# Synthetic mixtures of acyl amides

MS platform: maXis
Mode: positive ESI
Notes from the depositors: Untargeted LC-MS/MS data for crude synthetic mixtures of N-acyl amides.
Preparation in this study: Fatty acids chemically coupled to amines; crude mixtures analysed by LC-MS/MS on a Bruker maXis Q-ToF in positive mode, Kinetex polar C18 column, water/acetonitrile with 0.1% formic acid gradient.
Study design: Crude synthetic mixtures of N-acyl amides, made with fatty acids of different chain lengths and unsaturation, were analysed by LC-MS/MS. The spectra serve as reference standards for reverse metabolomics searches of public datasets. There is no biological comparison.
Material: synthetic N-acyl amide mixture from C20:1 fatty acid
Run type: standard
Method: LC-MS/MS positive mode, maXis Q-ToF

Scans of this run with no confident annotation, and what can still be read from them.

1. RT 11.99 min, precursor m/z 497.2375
(123.0418 100) [C5H8NaO2+];
(137.0552 35);
(165.0543 26) [C9H9O3+];
(179.0683 35) [C8H12NaO3+];
(181.0845 69) [C8H14NaO3+];
(193.0822 25);
(195.0996 50) [C9H16NaO3+];
(209.0830 28);
(223.0935 25) [C10H16NaO4+];
(235.1317 32);
(237.1105 53) [C11H18NaO4+];
(251.1282 57) [C14H19O4+];
(255.1230 27) [C13H19O5+];
(267.1205 35) [C12H20NaO5+];
(295.1518 39) [C14H24NaO5+];
(323.1494 26) [C17H23O6+];
(494.5640 27);
(495.2585 39)
What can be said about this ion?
Likely formula C23H38O10 ([M+Na]+, ion C23H38NaO10+). This scan alone may not settle the call.

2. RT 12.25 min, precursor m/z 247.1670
(107.0596 10) [C6H7N2+];
(124.0868 100) [C6H10N3+];
(125.0905 6);
(148.0882 29);
(165.1142 7) [C8H13N4+ (C4H6N2 lost)]
Best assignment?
Ion formula probably C12H19N6+.

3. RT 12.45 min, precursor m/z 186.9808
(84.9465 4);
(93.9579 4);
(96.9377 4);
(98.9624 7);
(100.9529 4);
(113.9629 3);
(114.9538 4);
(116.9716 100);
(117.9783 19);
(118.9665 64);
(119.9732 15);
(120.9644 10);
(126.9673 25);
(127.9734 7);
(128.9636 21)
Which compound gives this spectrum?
Reads as inorganic or metal-containing ion.

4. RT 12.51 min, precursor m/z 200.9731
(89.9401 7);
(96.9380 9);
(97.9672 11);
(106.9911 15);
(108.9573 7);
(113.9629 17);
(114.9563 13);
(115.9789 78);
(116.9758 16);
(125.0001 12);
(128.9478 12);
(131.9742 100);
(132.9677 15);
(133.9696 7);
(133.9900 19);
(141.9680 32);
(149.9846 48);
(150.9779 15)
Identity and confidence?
Reads as inorganic or metal-containing ion.
